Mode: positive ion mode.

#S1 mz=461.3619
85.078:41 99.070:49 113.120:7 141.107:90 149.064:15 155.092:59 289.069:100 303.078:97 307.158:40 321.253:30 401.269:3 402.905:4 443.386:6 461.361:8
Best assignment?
Composition C29H49O4+; not identified further. A better scan would help confirm this. Some main peaks are unassigned, so the spectrum may be mixed. Retention time: 1576 s.

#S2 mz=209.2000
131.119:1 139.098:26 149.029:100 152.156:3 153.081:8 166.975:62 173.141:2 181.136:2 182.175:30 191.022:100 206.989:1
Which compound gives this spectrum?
Tentative composition C13H25N2+. A better scan would help confirm this. Some main peaks are unassigned, so the spectrum may be mixed. Retention time: 1578 s.

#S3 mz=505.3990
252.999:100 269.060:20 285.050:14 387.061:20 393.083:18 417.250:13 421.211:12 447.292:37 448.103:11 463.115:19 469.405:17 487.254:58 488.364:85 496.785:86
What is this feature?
Reads as siloxane background ion. A better scan would help confirm this. Retention time: 1575 s.

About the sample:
Species: Homo sapiens
MS platform: LTQ Velos ETD
Clinical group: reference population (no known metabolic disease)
Material: cerebrospinal fluid
Method: lipidomics LC-MS/MS positive mode
Project: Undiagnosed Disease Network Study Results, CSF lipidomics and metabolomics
